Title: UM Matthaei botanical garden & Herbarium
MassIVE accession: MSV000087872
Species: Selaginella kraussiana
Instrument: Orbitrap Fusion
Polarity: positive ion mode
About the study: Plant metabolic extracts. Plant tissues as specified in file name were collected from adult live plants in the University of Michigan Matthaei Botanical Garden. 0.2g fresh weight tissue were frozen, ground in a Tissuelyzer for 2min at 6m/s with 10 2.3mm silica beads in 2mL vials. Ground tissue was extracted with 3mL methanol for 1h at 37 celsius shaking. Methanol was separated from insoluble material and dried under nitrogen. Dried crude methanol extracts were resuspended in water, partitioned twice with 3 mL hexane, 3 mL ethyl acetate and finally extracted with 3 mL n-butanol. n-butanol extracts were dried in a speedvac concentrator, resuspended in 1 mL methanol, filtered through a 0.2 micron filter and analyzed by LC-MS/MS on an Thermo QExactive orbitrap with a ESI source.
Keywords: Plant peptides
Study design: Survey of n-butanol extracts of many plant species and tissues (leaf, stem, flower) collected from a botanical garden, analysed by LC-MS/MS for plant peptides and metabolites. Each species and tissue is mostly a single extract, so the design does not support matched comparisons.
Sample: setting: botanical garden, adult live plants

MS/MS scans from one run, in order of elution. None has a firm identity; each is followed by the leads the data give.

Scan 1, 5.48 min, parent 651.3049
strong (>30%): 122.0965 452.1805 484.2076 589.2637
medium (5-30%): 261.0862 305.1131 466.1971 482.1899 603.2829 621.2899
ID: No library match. No formula scored well. By mass alone: 122.0965 C8H12N+.

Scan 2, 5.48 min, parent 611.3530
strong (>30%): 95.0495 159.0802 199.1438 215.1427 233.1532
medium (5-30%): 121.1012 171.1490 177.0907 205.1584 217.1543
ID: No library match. Formula candidates: C31H51N2O10+, score 0.14. By mass alone: 121.1012 C9H13+, 95.0495 C6H7O+.

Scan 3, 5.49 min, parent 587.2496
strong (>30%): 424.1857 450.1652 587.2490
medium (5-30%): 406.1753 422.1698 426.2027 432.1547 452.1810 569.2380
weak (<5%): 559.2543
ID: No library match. Formula candidates: C32H35N4O7+, score 0.32. Precursor loses H2O to 569.2380.

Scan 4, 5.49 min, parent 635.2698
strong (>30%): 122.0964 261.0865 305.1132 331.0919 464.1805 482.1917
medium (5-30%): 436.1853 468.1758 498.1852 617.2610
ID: Ion formula probably C33H39N4O9+. A better scan would help confirm this. Estimated probability 0.75.
Assigned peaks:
617.2610: C33H37N4O8+ loss of H2O
498.1852: C25H28N3O8+
482.1917: C25H28N3O7+
468.1758: C24H26N3O7+
464.1805: C25H26N3O6+
436.1853: C24H26N3O5+
331.0919: C16H15N2O6+
305.1132: C15H17N2O5+
261.0865: C13H13N2O4+
122.0964: C8H12N+

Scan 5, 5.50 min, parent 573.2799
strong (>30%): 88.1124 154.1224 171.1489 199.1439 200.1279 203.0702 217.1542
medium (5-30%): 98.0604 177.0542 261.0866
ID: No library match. Formula candidates: C30H41N2O9+, score 0.36. By mass alone: 98.0604 C5H8NO+, 88.1124 C5H14N+.

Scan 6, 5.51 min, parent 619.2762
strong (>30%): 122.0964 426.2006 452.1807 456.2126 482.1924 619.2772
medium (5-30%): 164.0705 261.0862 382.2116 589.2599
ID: Ion C33H39N4O8+, likely [M+H]+ of C33H38N4O8; structure open. A better scan would help confirm this. Estimated probability 0.71.
Assigned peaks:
619.2772: precursor
482.1924: C25H28N3O7+
456.2126: C24H30N3O6+
452.1807: C24H26N3O6+
382.2116: C22H28N3O3+
261.0862: C13H13N2O4+
164.0705: C9H10NO2+
122.0964: C8H12N+

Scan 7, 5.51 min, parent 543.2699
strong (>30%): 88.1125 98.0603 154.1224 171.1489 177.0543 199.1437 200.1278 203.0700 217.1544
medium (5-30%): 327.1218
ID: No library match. Formula candidates: C29H39N2O8+, score 0.65. Top candidate: [M+H]+ of C29H38N2O8. Under C29H39N2O8+: assigned ions: 327.1218 C19H19O5+, 217.1544 C10H21N2O3+, 203.0700 C12H11O3+, 200.1278 C10H18NO3+, 199.1437 C10H19N2O2+, 177.0543 C10H9O3+, 171.1489 C9H19N2O+, 154.1224 C9H16NO+, 98.0603 C5H8NO+, 88.1125 C5H14N+.

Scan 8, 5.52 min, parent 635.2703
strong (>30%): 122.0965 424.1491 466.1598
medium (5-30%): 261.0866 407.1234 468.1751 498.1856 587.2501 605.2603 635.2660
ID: Ion formula probably C33H39N4O9+. A better scan would help confirm this. Estimated probability 0.74.
Assigned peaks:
635.2660: precursor
605.2603: C32H37N4O8+ loss of CH2O
587.2501: C32H35N4O7+ loss of CH4O2
498.1856: C25H28N3O8+
468.1751: C24H26N3O7+
466.1598: C24H24N3O7+
424.1491: C22H22N3O6+
407.1234: C22H19N2O6+
261.0866: C13H13N2O4+
122.0965: C8H12N+

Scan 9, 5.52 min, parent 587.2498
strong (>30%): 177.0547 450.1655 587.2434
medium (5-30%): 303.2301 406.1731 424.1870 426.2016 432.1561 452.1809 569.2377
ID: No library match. Formula candidates: C32H35N4O7+, score 0.25. Precursor loses H2O to 569.2377.

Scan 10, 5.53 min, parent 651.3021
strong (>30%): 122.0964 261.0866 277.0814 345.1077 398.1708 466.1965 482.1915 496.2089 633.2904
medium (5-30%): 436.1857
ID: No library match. Formula candidates: C34H43N4O9+, score 0.22. Precursor loses H2O to 633.2904. By mass alone: 122.0964 C8H12N+.

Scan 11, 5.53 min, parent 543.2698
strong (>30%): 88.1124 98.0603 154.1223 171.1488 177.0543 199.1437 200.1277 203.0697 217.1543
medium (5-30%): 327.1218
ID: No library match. Formula candidates: C29H39N2O8+, score 0.85. Top candidate: [M+H]+ of C29H38N2O8. Under C29H39N2O8+: peaks explained: 327.1218 C19H19O5+, 217.1543 C10H21N2O3+, 203.0697 C12H11O3+, 200.1277 C10H18NO3+, 199.1437 C10H19N2O2+, 177.0543 C10H9O3+, 171.1488 C9H19N2O+, 154.1223 C9H16NO+, 98.0603 C5H8NO+, 88.1124 C5H14N+.

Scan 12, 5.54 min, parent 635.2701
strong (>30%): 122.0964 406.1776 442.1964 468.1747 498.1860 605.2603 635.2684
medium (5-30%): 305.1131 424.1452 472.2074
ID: Ion formula probably C33H39N4O9+. A better scan would help confirm this. Estimated probability 0.77.
Assigned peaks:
635.2684: precursor
605.2603: C32H37N4O8+ loss of CH2O
498.1860: C25H28N3O8+
472.2074: C24H30N3O7+
468.1747: C24H26N3O7+
442.1964: C23H28N3O6+
424.1452: C31H20O2+•
406.1776: C23H24N3O4+
305.1131: C15H17N2O5+
122.0964: C8H12N+

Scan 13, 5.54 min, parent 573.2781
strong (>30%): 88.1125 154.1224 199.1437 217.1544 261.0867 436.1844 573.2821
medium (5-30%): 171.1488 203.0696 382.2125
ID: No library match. No formula scored well. By mass alone: 88.1125 C5H14N+.

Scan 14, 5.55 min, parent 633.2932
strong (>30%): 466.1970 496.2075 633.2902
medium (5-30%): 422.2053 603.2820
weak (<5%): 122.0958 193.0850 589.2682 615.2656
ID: Ion formula probably C33H45O12+. A better scan would help confirm this. Estimated probability 0.53.
Assigned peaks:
633.2902: precursor
603.2820: C32H43O11+ loss of CH2O
496.2075: C28H32O8+•
466.1970: C27H30O7+•

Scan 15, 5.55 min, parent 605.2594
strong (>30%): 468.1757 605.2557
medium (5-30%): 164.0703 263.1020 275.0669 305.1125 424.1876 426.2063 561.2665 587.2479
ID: Ion formula probably C29H42NaO12+. A better scan would help confirm this.

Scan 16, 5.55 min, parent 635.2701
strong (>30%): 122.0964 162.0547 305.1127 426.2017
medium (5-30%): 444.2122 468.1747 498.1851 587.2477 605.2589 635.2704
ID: Ion formula probably C33H39N4O9+. A better scan would help confirm this. Estimated probability 0.77.
Assigned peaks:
635.2704: precursor
605.2589: C32H37N4O8+ loss of CH2O
587.2477: C32H35N4O7+ loss of CH4O2
498.1851: C25H28N3O8+
468.1747: C24H26N3O7+
444.2122: C23H30N3O6+
426.2017: C23H28N3O5+
305.1127: C15H17N2O5+
162.0547: C9H8NO2+
122.0964: C8H12N+

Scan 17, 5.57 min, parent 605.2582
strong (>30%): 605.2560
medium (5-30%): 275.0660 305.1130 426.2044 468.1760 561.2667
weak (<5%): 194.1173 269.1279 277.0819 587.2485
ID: Ion formula probably C29H42NaO12+. A better scan would help confirm this. Estimated probability 0.80.
Assigned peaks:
605.2560: precursor
587.2485: C29H40NaO11+ loss of H2O
561.2667: C28H42NaO10+ loss of CO2

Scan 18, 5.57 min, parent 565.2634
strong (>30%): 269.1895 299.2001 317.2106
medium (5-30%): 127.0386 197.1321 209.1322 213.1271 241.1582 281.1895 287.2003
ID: Ion C29H41O11+, likely [M+H]+ of C29H40O11; structure open. Estimated probability 0.82.
Assigned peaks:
317.2106: C20H29O3+
299.2001: C20H27O2+
287.2003: C19H27O2+
281.1895: C20H25O+
269.1895: C19H25O+
241.1582: C17H21O+
213.1271: C15H17O+
209.1322: C16H17+
197.1321: C15H17+
127.0386: C6H7O3+

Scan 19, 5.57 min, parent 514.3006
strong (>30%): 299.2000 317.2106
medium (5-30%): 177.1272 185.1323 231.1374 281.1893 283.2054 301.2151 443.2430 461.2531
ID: Ion C26H44NO9+, likely [M+NH4]+ of C26H40O9; structure open. Some main peaks are unassigned, so the spectrum may be mixed.

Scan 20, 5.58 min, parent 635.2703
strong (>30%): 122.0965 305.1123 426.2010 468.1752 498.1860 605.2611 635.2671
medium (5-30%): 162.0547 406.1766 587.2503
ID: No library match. No formula scored well. Precursor loses CH2O to 605.2611. By mass alone: 122.0965 C8H12N+.

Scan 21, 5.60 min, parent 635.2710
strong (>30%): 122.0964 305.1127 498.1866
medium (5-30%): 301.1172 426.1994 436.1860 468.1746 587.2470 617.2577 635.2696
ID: Ion formula probably C33H39N4O9+. Estimated probability 0.79.
Assigned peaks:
635.2696: precursor
498.1866: C25H28N3O8+
468.1746: C24H26N3O7+
436.1860: C24H26N3O5+
305.1127: C15H17N2O5+
301.1172: C16H17N2O4+
122.0964: C8H12N+

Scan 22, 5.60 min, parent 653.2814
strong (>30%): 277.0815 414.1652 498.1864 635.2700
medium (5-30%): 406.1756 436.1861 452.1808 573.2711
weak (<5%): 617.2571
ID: Ion formula probably C33H41N4O10+. This ion alone may not settle the call. Estimated probability 0.73.
Assigned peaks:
635.2700: C33H39N4O9+ loss of H2O
498.1864: C25H28N3O8+
452.1808: C24H26N3O6+
436.1861: C24H26N3O5+
414.1652: C21H24N3O6+
406.1756: C23H24N3O4+
277.0815: C13H13N2O5+

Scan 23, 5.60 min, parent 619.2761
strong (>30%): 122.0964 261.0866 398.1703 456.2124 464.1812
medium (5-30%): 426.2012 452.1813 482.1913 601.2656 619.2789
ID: Ion formula probably C33H39N4O8+. A better scan would help confirm this. Estimated probability 0.73.
Assigned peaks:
619.2789: precursor
601.2656: C33H37N4O7+ loss of H2O
482.1913: C25H28N3O7+
464.1812: C25H26N3O6+
456.2124: C24H30N3O6+
452.1813: C24H26N3O6+
426.2012: C23H28N3O5+
398.1703: C21H24N3O5+
261.0866: C13H13N2O4+
122.0964: C8H12N+

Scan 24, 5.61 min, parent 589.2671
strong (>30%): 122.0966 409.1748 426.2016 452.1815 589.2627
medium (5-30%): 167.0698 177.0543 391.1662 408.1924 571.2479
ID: Ion formula probably C32H37N4O7+. A better scan would help confirm this. Estimated probability 0.71.
Chance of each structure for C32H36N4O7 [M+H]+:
CCOC(=O)C1=C(C)NC(C)=C(C(=O)OCCN2CCN(C(=O)C=Cc3ccccc3)CC2)C1c1cccc([N+](=O)[O-])c1 0.08
CCOC(=O)C1=C(C)NC(C)=C(C(=O)OCCCCCCOc2cc(-c3ccccc3)[nH]n2)C1c1ccccc1[N+](=O)[O-] 0.05
CCOC(=O)C1=C(C)NC(C)=C(C(=O)OCCCCCCOc2cc(-c3ccccc3)[nH]n2)C1c1cccc([N+](=O)[O-])c1 0.04
none of these 0.83
Assigned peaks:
589.2627: precursor
452.1815: C24H26N3O6+
426.2016: C23H28N3O5+
409.1748: C23H25N2O5+
408.1924: C23H26N3O4+
391.1662: C23H23N2O4+
177.0543: C10H9O3+
167.0698: C9H11O3+
122.0966: C8H12N+

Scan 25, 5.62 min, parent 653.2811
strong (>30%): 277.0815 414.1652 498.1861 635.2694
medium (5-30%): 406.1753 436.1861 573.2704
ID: Ion formula probably C33H41N4O10+. This ion alone may not settle the call. Estimated probability 0.74.
Assigned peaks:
635.2694: C33H39N4O9+ loss of H2O
498.1861: C25H28N3O8+
436.1861: C24H26N3O5+
414.1652: C21H24N3O6+
406.1753: C23H24N3O4+
277.0815: C13H13N2O5+

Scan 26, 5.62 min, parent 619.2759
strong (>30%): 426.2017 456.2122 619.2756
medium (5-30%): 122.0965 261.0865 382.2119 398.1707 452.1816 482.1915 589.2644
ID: Ion C33H39N4O8+, likely [M+H]+ of C33H38N4O8; structure open. A better scan would help confirm this. Estimated probability 0.72.
Assigned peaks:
619.2756: precursor
589.2644: C32H37N4O7+ loss of CH2O
482.1915: C25H28N3O7+
456.2122: C24H30N3O6+
452.1816: C24H26N3O6+
426.2017: C23H28N3O5+
398.1707: C21H24N3O5+
382.2119: C22H28N3O3+
261.0865: C13H13N2O4+
122.0965: C8H12N+

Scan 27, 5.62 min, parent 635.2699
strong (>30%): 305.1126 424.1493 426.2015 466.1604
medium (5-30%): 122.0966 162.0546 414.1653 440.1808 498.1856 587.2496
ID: Ion formula probably C33H39N4O9+. A better scan would help confirm this. Estimated probability 0.77.
Assigned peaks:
587.2496: C32H35N4O7+ loss of CH4O2
498.1856: C25H28N3O8+
466.1604: C24H24N3O7+
440.1808: C23H26N3O6+
426.2015: C23H28N3O5+
424.1493: C22H22N3O6+
414.1653: C21H24N3O6+
305.1126: C15H17N2O5+
162.0546: C9H8NO2+
122.0966: C8H12N+

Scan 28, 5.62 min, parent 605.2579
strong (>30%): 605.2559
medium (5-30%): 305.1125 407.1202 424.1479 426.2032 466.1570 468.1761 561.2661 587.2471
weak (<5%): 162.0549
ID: Ion formula probably C29H42NaO12+. A better scan would help confirm this. Estimated probability 0.69.
Assigned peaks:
605.2559: precursor
587.2471: C29H40NaO11+ loss of H2O
561.2661: C28H42NaO10+ loss of CO2
426.2032: C23H31NaO6+•
407.1202: C16H23O12+

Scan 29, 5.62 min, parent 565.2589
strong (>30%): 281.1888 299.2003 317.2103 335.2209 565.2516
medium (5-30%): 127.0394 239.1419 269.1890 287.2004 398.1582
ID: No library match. No formula scored well. By mass alone: 127.0394 C6H7O3+.

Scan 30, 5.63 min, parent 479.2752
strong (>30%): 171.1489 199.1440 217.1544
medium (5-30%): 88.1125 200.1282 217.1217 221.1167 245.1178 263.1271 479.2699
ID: Ion formula probably C25H39N2O7+. Estimated probability 0.81.
Assigned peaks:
479.2699: precursor
263.1271: C15H19O4+
245.1178: C15H17O3+
221.1167: C13H17O3+
217.1544: C10H21N2O3+
217.1217: C14H17O2+
200.1282: C10H18NO3+
199.1440: C10H19N2O2+
171.1489: C9H19N2O+
88.1125: C5H14N+
